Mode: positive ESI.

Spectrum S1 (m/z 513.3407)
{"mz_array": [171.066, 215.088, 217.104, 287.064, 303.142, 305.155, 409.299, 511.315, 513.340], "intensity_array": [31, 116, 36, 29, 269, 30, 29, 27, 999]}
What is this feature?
Ion C26H50NaO8+, likely [M+Na]+ of C26H50O8; structure open. A better scan would help confirm this. RT = 6.0 min

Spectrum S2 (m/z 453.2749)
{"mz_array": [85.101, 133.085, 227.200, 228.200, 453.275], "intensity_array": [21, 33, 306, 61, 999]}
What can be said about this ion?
[M+H]+ of C27H36N2O4; best candidate, uncertain: Repaglinide, CCOc1cc(CC(=O)NC(CC(C)C)c2ccccc2N2CCCCC2)ccc1C(=O)O. A better scan would help confirm this. RT = 6.9 min.
Ranked candidates for C27H36N2O4 [M+H]+: Repaglinide, CCOc1cc(CC(=O)NC(CC(C)C)c2ccccc2N2CCCCC2)ccc1C(=O)O, p=56% | none of these, p=44%

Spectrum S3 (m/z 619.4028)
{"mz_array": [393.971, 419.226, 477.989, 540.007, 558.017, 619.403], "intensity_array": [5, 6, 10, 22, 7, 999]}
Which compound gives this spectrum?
Best ion formula, uncertain: C30H60NaO11+. A better scan would help confirm this. RT = 7.0 min

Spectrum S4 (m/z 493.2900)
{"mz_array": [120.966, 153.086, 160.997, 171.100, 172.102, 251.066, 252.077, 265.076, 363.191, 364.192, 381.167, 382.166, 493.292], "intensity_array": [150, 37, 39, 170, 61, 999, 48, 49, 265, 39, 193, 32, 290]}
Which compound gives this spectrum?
Ion C22H47NaO8P+, likely [M+Na]+ of C22H47O8P; structure open. RT = 7.0 min

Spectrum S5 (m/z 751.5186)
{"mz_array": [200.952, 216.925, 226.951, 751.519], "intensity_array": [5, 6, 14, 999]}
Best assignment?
Composition C37H76NaO13+; not identified further. This ion alone may not settle the call. RT = 7.7 min

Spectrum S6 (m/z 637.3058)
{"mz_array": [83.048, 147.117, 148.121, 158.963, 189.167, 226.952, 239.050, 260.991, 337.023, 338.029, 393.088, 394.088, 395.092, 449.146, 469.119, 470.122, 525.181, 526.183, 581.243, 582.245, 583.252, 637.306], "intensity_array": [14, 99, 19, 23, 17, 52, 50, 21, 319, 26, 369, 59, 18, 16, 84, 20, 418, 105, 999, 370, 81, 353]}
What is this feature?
Mass differences fit C4H8 to 581.243. Best ion formula, uncertain: C33H51O8P2+. RT = 8.2 min.
Ranked candidates for C33H50O8P2 [M+H]+: CC(C)(C)c1ccc(OP2(=O)OCC3(CO2)COP(=O)(Oc2ccc(C(C)(C)C)cc2C(C)(C)C)OC3)c(C(C)(C)C)c1, p=47% | none of these, p=53%

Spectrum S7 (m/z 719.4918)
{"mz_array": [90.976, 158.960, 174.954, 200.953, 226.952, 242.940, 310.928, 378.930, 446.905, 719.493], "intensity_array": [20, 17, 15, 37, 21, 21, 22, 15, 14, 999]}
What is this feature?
Best ion formula, uncertain: C36H72NaO12+. This ion alone may not settle the call. RT = 8.2 min

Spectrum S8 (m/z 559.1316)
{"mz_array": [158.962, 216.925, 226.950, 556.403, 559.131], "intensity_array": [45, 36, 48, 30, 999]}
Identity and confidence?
Reads as siloxane background ion. A better scan would help confirm this. RT = 8.4 min

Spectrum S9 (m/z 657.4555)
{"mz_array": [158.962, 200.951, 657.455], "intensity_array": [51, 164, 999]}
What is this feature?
Composition C34H66NaO10+; not identified further. This ion alone may not settle the call. RT = 8.4 min

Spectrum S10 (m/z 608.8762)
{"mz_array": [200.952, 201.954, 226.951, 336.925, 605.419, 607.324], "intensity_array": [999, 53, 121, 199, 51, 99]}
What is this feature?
Reads as inorganic or metal-containing ion. RT = 8.8 min

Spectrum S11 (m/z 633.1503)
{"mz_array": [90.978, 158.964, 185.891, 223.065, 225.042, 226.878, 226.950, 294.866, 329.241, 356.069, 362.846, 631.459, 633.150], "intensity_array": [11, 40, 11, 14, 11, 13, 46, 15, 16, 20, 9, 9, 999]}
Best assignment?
Best ion formula, uncertain: C33H31Cl2N4O3S+. A better scan would help confirm this. RT = 8.9 min

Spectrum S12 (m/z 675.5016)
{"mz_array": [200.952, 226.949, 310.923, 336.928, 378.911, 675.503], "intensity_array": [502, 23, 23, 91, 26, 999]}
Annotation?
Reads as inorganic or metal-containing ion. RT = 9.0 min

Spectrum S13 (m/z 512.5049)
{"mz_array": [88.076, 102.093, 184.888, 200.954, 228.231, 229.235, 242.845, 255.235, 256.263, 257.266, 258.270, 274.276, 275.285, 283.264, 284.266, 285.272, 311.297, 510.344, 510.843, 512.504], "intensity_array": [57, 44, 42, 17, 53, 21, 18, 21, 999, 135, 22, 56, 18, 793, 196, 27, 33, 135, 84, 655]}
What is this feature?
Composition C32H66NO3+; not identified further. A better scan would help confirm this. RT = 9.1 min

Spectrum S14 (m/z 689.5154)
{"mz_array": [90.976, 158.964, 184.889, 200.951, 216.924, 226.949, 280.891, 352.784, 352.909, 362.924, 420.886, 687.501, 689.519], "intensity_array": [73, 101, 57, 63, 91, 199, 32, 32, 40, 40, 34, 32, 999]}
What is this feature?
Reads as inorganic or metal-containing ion. A better scan would help confirm this. RT = 9.2 min

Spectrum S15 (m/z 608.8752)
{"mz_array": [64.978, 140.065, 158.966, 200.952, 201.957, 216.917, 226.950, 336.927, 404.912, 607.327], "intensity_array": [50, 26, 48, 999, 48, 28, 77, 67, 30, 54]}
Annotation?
Reads as inorganic or metal-containing ion. RT = 9.3 min

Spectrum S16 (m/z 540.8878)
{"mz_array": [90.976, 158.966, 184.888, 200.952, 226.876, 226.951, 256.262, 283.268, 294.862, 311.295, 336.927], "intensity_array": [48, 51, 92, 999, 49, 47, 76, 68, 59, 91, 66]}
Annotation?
Reads as inorganic or metal-containing ion. RT = 9.3 min

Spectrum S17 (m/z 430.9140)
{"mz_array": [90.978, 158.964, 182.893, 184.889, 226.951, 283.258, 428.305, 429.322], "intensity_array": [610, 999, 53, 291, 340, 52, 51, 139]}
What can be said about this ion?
Likely salt cluster ion: C6H6O12Na7+. RT = 9.3 min

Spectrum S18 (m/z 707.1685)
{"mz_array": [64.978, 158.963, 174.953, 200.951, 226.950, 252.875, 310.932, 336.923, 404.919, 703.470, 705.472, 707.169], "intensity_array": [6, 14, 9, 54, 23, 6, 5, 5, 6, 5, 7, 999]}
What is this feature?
Reads as siloxane background ion. A better scan would help confirm this. RT = 9.4 min

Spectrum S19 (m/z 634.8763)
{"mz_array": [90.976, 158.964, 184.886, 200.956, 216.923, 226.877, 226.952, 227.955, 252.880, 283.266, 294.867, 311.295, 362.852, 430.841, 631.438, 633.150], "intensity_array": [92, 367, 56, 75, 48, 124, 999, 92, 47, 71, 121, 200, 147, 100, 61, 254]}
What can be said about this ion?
Reads as inorganic or metal-containing ion. RT = 9.5 min

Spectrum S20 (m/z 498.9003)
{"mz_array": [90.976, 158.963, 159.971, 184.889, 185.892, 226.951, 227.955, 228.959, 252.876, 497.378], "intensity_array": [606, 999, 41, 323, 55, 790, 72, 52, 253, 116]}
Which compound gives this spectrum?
Likely salt cluster ion: C7H3O10F6Na6+. RT = 9.6 min

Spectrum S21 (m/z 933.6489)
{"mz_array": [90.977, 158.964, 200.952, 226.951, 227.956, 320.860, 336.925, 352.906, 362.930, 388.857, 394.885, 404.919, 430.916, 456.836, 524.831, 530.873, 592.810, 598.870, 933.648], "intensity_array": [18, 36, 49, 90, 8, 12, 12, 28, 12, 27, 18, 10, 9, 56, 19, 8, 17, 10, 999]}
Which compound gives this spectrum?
Best ion formula, uncertain: C48H94NaO15+. This ion alone may not settle the call. RT = 9.6 min

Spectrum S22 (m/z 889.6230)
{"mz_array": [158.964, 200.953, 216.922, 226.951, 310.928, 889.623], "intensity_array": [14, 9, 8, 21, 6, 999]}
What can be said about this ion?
Best ion formula, uncertain: C46H90NaO14+. A better scan would help confirm this. RT = 9.6 min

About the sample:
Source given for the study: Marine Sediment
Acquired on: impact
This injection: method: C18 RP-UHPLC, positive mode, Bruker maXis Impact; material: marine reef sediment; extract: 50% methanol
Data set: SEED Sediment Samples Dec 2018
Keywords: Marine Sediment, Reef, Soil
Accession: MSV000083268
